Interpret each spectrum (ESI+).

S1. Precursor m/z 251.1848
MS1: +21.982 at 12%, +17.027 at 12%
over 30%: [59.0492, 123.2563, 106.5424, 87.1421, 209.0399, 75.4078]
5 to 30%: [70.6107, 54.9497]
Tentative composition C12H27O5+. Much of the strong signal is not assigned to this ion. Retention time: 6.8 min. Collision energy 50.

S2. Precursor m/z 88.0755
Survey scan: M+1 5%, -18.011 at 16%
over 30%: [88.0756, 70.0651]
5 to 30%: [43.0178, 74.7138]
Ion C4H10NO+, likely [M+H]+ of C4H9NO; structure open. Confidence 0.88. Retention time: 6.8 min. Collision energy 50.
Chance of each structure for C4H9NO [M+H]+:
Dimethylacetamide, CC(=O)N(C)C, p=0.12
3-aminobutan-2-one, CC(=O)C(C)N, p=0.07
pyrrolidin-3-ol, OC1CCNC1, p=0.04
2-(1-Aziridinyl)ethanol, OCCN1CC1, p=0.03
other, p=0.74
Peak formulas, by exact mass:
88.0756 precursor
70.0651 C4H8N+ (H2O lost)
43.0178 C2H3O+ (C2H7N lost)

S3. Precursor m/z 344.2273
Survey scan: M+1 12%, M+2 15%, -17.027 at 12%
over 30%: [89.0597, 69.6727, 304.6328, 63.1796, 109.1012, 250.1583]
[M+NH4]+ of C14H30O8; best candidate, uncertain: heptaethylene glycol, OCCOCCOCCOCCOCCOCCOCCO. Much of the strong signal is not assigned to this ion. Retention time: 6.8 min. Collision energy 50.

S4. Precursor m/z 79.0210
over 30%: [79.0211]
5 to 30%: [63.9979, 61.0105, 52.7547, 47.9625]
Ion C2H7OS+, likely [M+H]+ of C2H6OS; structure open. Confidence 0.83. Retention time: 6.8 min. Collision energy 50.
Chance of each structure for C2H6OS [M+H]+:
Dimethyl sulfoxide, C[S+](C)[O-], p=0.37
1-sulfanylethanol, CC(O)S, p=0.11
2-Mercaptoethanol, OCCS, p=0.08
other, p=0.44
Peak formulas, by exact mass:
79.0211 precursor
61.0105 C2H5S+ (H2O lost)

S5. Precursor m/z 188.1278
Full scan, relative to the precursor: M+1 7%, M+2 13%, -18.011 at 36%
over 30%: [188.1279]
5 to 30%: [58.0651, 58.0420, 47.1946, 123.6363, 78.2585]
Ion C9H18NO3+, likely [M+H]+ of C9H17NO3; structure open. This scan alone may not settle the call. Confidence 0.73. Retention time: 6.8 min. Collision energy 50.
Peak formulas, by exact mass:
188.1279 precursor
58.0651 C3H8N+ (C6H10O3 lost)

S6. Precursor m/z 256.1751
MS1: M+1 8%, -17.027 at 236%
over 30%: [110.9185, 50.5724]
The ion is C10H26NO6+. This ion alone may not settle the call. Much of the strong signal is not assigned to this ion. Retention time: 6.8 min. Collision energy 50.

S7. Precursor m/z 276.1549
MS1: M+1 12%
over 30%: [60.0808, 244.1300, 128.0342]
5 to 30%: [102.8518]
Ion C11H22N3O5+, likely [M+H]+ of C11H21N3O5; structure open. Class: Carboxylic acids and derivatives. Confidence 0.84. Retention time: 6.8 min. Collision energy 50.
Peak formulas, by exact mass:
128.0342 C5H6NO3+ (C6H16N2O2 lost)
60.0808 C3H10N+

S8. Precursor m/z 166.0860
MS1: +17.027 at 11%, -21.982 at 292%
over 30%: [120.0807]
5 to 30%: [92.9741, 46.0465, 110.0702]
Ion C9H12NO2+, likely [M+H]+ of C9H11NO2; structure open. Confidence 0.87. Retention time: 6.8 min. Collision energy 50.
Chance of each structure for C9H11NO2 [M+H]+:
Phenylalanine, NC(Cc1ccccc1)C(=O)O, p=0.14
other, p=0.86
Peak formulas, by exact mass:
120.0807 C8H10N+ (CH2O2 lost)

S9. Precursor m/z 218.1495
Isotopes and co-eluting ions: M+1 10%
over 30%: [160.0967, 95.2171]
Tentative composition C9H20N3O3+. This scan alone may not settle the call. Confidence 0.85. Retention time: 6.8 min. Collision energy 50.
Peak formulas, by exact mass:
160.0967 C7H14NO3+ (C2H6N2 lost)

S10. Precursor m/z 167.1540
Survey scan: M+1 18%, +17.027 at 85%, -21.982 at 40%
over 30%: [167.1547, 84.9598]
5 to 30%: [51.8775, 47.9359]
Tentative composition C10H19N2+. This ion alone may not settle the call. Retention time: 6.8 min. Collision energy 50.

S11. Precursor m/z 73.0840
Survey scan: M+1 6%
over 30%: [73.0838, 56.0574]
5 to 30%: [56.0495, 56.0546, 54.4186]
The ion is C4H10N+. What was isolated is the M+1 isotope of that ion. Retention time: 6.8 min. Collision energy 50.

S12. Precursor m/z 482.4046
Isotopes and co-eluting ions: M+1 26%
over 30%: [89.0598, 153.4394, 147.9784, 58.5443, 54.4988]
Tentative composition C25H56NO7+. This scan alone may not settle the call. Much of the strong signal is not assigned to this ion. Retention time: 6.8 min. Collision energy 50.

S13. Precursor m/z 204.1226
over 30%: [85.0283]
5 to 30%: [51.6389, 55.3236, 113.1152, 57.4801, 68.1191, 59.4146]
The ion is C9H18NO4+. This scan alone may not settle the call. Confidence 0.98. The spectrum may be mixed. Retention time: 6.8 min. Collision energy 50.
Peak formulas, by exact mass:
85.0283 C4H5O2+ (C5H13NO2 lost)

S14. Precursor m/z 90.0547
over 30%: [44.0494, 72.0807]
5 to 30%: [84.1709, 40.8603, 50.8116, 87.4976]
[M+H]+ of C3H7NO2; best candidate, uncertain: Alanine, CC(N)C(=O)O. Retention time: 6.8 min. Collision energy 50.

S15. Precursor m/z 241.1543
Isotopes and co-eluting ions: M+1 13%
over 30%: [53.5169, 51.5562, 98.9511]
The ion is C12H21N2O3+. This scan alone may not settle the call. Much of the strong signal is not assigned to this ion. Retention time: 6.8 min. Collision energy 50.

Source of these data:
Acquired on: Thermo Orbitrap Exploris 240
Sample metadata: run type: pooled QC; material: Red blood cells; chromatography: HILIC; Atlantis Premier BEH Z-HILIC (100 x 2.1mm, 1.7um)
Dataset: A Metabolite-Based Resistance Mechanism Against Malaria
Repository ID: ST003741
